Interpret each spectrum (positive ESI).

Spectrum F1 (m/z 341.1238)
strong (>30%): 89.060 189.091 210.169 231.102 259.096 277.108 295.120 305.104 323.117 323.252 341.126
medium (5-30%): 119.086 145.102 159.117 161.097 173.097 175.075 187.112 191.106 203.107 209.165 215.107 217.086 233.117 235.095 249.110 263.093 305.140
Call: Likely formula C16H20O8 ([M+H]+, ion C16H21O8+). Estimated probability 0.73. Elutes at 225 s.
Peak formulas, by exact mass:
89.060 = C4H9O2+
119.086 = C9H11+
145.102 = C11H13+ (loss of C5H8O8)
159.117 = C12H15+ (loss of C4H6O8)
161.097 = C11H13O+ (loss of C5H8O7)
173.097 = C12H13O+ (loss of C4H8O7)
175.075 = C11H11O2+ (loss of C5H10O6)
187.112 = C13H15O+ (loss of C3H6O7)
189.091 = C12H13O2+ (loss of C4H8O6)
191.106 = C12H15O2+ (loss of C4H6O6)
203.107 = C13H15O2+ (loss of C3H6O6)
215.107 = C14H15O2+ (loss of C2H6O6)
217.086 = C13H13O3+ (loss of C3H8O5)
231.102 = C14H15O3+ (loss of C2H6O5)
233.117 = C14H17O3+ (loss of C2H4O5)
259.096 = C15H15O4+ (loss of CH6O4)
277.108 = C15H17O5+ (loss of CH2O2 + H2O)
341.126 = C16H21O8+ precursor

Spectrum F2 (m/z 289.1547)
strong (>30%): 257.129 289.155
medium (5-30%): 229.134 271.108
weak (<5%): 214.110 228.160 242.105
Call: [M+H]+ of C16H20N2O3; best candidate, uncertain: COC(=O)c1ccc(C)cc1C1=NC(C)(C(C)C)C(=O)N1. Estimated probability 0.62. Elutes at 225 s.
Ranked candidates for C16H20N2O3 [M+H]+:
COC(=O)c1ccc(C)cc1C1=NC(C)(C(C)C)C(=O)N1 62%
Imazamethabenz methyl (meta), COC(=O)c1cc(C)ccc1C1=NC(C)(C(C)C)C(=O)N1 16%
Rollipyrrole, C=CC1=C(C)C(=O)NC1(C=C1NC(=O)C(CC)=C1C)OC 6%
CCC1=C(C)C(=O)NC1=Cc1[nH]c(C)c(C(=O)OC)c1C 4%
none of these 12%
Peak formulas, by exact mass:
229.134 = C14H17N2O+ (loss of C2H4O2)
257.129 = C15H17N2O2+ (loss of CH4O)
289.155 = C16H21N2O3+ precursor

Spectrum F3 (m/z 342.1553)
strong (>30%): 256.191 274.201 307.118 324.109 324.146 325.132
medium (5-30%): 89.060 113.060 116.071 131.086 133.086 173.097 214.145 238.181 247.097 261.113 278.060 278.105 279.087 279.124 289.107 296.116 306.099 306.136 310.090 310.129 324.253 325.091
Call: The ion is C16H24NO7+. Estimated probability 0.95. Elutes at 227 s.
Peak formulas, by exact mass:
89.060 = C4H9O2+
113.060 = C6H9O2+
131.086 = C10H11+
133.086 = C6H13O3+
173.097 = C12H13O+ (loss of C4H11NO6)
214.145 = C11H20NO3+ (loss of C5H4O4)
247.097 = C14H15O4+ (loss of C2H9NO3)
261.113 = C15H17O4+ (loss of CH7NO3)
279.087 = C14H15O6+ (loss of C2H9NO)
279.124 = C15H19O5+ (loss of CH5NO2)
289.107 = C16H17O5+ (loss of 2 H2O + NH3)
307.118 = C16H19O6+ (loss of H2O + NH3)
310.129 = C15H20NO6+ (loss of CH4O)
324.146 = C16H22NO6+ (loss of H2O)

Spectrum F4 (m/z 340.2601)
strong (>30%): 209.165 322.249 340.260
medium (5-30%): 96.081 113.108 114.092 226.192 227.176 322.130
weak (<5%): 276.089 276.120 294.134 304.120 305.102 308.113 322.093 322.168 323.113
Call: [M+H]+ of C18H33N3O3; best candidate, uncertain: O=C1CCCCCNC(=O)CCCCCNC(=O)CCCCCN1. Class: Lactams. Estimated probability 0.69. Elutes at 227 s.
Ranked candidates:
O=C1CCCCCNC(=O)CCCCCNC(=O)CCCCCN1 as [M+H]+ 69%
6-[6-(6-aminohexanoylamino)hexanoylamino]hexanoic acid, NCCCCCC(=O)NCCCCCC(=O)NCCCCCC(=O)O as [M+H-H2O]+ 3%
none of these 28%
Peak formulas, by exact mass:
96.081 = C6H10N+
113.108 = C6H13N2+
114.092 = C6H12NO+
209.165 = C12H21N2O+ (loss of C6H13NO2)
226.192 = C12H24N3O+ (loss of C6H10O2)
227.176 = C12H23N2O2+ (loss of C6H11NO)
322.249 = C18H32N3O2+ (loss of H2O)
340.260 = C18H34N3O3+ precursor

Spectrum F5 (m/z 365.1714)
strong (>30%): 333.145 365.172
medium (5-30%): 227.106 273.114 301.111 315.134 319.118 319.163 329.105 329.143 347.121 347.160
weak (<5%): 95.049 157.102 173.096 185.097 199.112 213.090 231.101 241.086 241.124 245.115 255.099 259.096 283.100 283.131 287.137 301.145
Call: The ion is C18H25N2O6+. This scan alone may not settle the call. Estimated probability 0.92. Elutes at 228 s.
Peak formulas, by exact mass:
95.049 = C6H7O+
157.102 = C12H13+
173.096 = C12H13O+ (loss of C6H12N2O5)
185.097 = C13H13O+ (loss of C5H12N2O5)
199.112 = C14H15O+ (loss of C4H10N2O5)
213.090 = C14H13O2+ (loss of C4H12N2O4)
231.101 = C14H15O3+ (loss of C4H10N2O3)
241.086 = C15H13O3+ (loss of C3H12N2O3)
241.124 = C16H17O2+ (loss of C2H8N2O4)
287.137 = C13H21NO6+•
315.134 = C17H19N2O4+ (loss of CH6O2)
319.118 = C17H19O6+ (loss of CH6N2)
333.145 = C17H21N2O5+ (loss of CH4O)
347.160 = C18H23N2O5+ (loss of H2O)
365.172 = C18H25N2O6+ precursor

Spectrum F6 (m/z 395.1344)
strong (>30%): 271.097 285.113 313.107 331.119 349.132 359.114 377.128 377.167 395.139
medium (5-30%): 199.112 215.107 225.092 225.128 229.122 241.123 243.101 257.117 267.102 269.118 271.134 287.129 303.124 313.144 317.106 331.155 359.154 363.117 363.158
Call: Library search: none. No confident formula. Precursor loses 2 H2O to 359.114, CH2O2 + H2O to 331.119. Elutes at 228 s.

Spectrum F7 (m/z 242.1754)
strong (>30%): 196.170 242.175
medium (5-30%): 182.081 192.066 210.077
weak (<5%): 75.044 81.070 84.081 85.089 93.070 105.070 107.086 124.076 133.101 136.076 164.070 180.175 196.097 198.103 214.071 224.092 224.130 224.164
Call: Likely formula C13H23NO3 ([M+H]+, ion C13H24NO3+). Estimated probability 0.86. Elutes at 229 s.
Peak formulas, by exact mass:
75.044 = C3H7O2+ (loss of C10H17NO)
107.086 = C8H11+ (loss of C5H13NO3)
124.076 = C7H10NO+ (loss of C6H14O2)
180.175 = C12H22N+ (loss of CH2O3)
196.170 = C12H22NO+ (loss of CH2O2)
242.175 = C13H24NO3+ precursor

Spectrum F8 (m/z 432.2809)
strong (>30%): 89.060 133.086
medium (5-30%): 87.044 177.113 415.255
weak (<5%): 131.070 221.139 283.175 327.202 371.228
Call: [M+NH4]+ of C18H38O10, probably Nonaethylene glycol, OCCOCCOCCOCCOCCOCCOCCOCCOCCO. Class: Organooxygen compounds. Estimated probability 0.88. Elutes at 230 s.
Ranked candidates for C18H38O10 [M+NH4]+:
Nonaethylene glycol, OCCOCCOCCOCCOCCOCCOCCOCCOCCO 88%
none of these 12%
Peak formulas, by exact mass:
87.044 = C4H7O2+
89.060 = C4H9O2+
133.086 = C6H13O3+
177.113 = C8H17O4+
415.255 = C18H39O10+ (loss of NH3)

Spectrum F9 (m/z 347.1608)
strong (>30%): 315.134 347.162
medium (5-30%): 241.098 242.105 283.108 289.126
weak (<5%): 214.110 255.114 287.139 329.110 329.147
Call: Tentatively COc1cc(-c2nc3c(n2O)C(=O)CC(C)(C)C3)cc(OC)c1OC or a related isomer (C18H22N2O5, [M+H]+). Estimated probability 0.52. Elutes at 231 s.
Peak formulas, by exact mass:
241.098 = C14H13N2O2+ (loss of C4H10O3)
283.108 = C16H15N2O3+ (loss of C2H8O2)
287.139 = C16H19N2O3+ (loss of C2H4O2)
315.134 = C17H19N2O4+ (loss of CH4O)
347.162 = C18H23N2O5+ precursor

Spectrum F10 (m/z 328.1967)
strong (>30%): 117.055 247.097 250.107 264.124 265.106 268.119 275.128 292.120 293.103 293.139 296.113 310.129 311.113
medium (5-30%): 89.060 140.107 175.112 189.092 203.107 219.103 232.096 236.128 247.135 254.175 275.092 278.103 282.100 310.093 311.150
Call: The ion is C13H30NO8+. Much of the strong signal is not assigned to this ion. Elutes at 231 s.

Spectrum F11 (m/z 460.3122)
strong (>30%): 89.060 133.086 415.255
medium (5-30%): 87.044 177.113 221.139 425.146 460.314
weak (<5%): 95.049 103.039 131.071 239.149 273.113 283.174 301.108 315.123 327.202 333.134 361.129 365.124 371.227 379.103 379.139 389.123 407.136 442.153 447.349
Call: [M+NH4]+ of C20H42O10; best candidate, uncertain: PEG-10EO, CCOCCOCCOCCOCCOCCOCCOCCOCCOCCO. Class: Organooxygen compounds. Estimated probability 0.53. Elutes at 231 s.
Ranked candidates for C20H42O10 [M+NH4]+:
PEG-10EO, CCOCCOCCOCCOCCOCCOCCOCCOCCOCCO 53%
none of these 47%
Peak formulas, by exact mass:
87.044 = C4H7O2+
89.060 = C4H9O2+
133.086 = C6H13O3+
177.113 = C8H17O4+
221.139 = C10H21O5+
327.202 = C14H31O8+ (loss of C6H15NO2)
415.255 = C18H39O10+ (loss of C2H7N)
460.314 = C20H46NO10+ precursor

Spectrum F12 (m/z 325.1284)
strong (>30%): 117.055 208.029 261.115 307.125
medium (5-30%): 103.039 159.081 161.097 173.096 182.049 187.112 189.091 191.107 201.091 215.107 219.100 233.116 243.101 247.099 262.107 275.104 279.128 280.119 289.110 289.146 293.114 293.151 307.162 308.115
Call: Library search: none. No confident formula. Small ions: 117.055 C5H9O3+, 103.039 C4H7O3+. Elutes at 233 s.

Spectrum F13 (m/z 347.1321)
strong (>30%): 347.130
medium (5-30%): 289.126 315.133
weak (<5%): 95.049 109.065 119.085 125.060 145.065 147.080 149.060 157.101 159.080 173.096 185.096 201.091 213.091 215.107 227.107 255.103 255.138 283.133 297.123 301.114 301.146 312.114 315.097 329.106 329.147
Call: Ion formula probably C13H24NaO9+. This ion alone may not settle the call. Estimated probability 0.54. Elutes at 233 s.
Peak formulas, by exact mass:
109.065 = C7H9O+
119.085 = C9H11+
145.065 = C10H9O+
157.101 = C12H13+ (loss of CH11NaO9)
173.096 = C12H13O+ (loss of CH11NaO8)
289.126 = C11H22NaO7+ (loss of C2H2O2)
347.130 = C13H24NaO9+ precursor

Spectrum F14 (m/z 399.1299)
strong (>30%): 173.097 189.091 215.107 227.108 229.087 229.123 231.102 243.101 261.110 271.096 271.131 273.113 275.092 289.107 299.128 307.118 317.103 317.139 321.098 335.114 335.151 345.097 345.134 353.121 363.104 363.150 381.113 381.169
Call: Reads as calcium adduct ion (CaC15H28O8Na+). Estimated probability 0.84. Elutes at 234 s.

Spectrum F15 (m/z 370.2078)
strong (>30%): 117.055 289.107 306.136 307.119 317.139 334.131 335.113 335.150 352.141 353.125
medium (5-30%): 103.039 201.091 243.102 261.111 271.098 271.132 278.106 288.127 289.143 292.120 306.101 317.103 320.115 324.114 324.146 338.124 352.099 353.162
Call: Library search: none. No confident formula. Small ions: 117.055 C5H9O3+, 103.039 C4H7O3+. Elutes at 236 s.

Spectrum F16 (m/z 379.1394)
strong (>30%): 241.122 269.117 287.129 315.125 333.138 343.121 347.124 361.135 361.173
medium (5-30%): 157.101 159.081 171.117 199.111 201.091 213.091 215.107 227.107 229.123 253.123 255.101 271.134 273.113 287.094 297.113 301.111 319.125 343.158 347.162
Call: The ion is C19H23O8+. Estimated probability 0.98. Elutes at 237 s.
Peak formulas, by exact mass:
157.101 = C12H13+
159.081 = C11H11O+
171.117 = C13H15+
199.111 = C14H15O+ (loss of C5H8O7)
201.091 = C13H13O2+ (loss of C6H10O6)
213.091 = C14H13O2+ (loss of C5H10O6)
215.107 = C14H15O2+ (loss of C5H8O6)
227.107 = C15H15O2+ (loss of C4H8O6)
229.123 = C15H17O2+ (loss of C4H6O6)
241.122 = C16H17O2+ (loss of C3H6O6)
253.123 = C17H17O2+ (loss of C2H6O6)
255.101 = C16H15O3+ (loss of C3H8O5)
269.117 = C17H17O3+ (loss of C2H6O5)
271.134 = C17H19O3+ (loss of C2H4O5)
273.113 = C16H17O4+ (loss of C3H6O4)
287.129 = C17H19O4+ (loss of C2H4O4)
297.113 = C18H17O4+ (loss of CH6O4)

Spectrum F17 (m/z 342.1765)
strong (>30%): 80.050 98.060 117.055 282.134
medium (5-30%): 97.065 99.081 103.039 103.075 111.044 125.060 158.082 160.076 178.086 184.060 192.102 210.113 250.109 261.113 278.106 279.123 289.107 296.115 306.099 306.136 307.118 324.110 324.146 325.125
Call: Ion formula probably C13H28NO9+. Estimated probability 0.70. Elutes at 238 s.
Peak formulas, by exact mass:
97.065 = C6H9O+
99.081 = C6H11O+
103.039 = C4H7O3+
103.075 = C5H11O2+
111.044 = C6H7O2+
117.055 = C5H9O3+
125.060 = C7H9O2+
158.082 = C7H12NO3+ (loss of C6H16O6)
160.076 = C10H10NO+ (loss of C3H18O8)
178.086 = C10H12NO2+ (loss of C3H16O7)
184.060 = C8H10NO4+ (loss of C5H18O5)
192.102 = C11H14NO2+ (loss of C2H14O7)
210.113 = C11H16NO3+ (loss of C2H12O6)

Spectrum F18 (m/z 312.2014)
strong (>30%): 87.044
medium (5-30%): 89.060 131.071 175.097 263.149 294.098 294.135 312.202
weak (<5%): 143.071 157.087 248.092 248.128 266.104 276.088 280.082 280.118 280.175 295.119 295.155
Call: Likely formula C13H26O7 ([M+NH4]+, ion C13H30NO7+). This scan alone may not settle the call. Estimated probability 0.90. Elutes at 239 s.
Peak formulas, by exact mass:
87.044 = C4H7O2+
89.060 = C4H9O2+
131.071 = C6H11O3+ (loss of C7H19NO4)
263.149 = C12H23O6+ (loss of CH7NO)
280.175 = C12H26NO6+ (loss of CH4O)
312.202 = C13H30NO7+ precursor

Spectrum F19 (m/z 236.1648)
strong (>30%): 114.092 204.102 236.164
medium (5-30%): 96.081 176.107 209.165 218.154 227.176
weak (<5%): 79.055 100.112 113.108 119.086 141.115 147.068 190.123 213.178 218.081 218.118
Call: Likely formula C14H21NO2 ([M+H]+, ion C14H22NO2+). Elutes at 240 s.

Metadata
Source given for the study: environmental samples
Acquired on: Q-Exactive
Preparation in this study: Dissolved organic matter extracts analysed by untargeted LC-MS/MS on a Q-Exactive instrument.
Method: Q-Exactive LC-MS/MS
Material: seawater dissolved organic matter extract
Data set: DOM Scripps Pier - 02162016
Keywords: dissolved organic matter, metabolomics, non-targted LC-MS/MS
Accession: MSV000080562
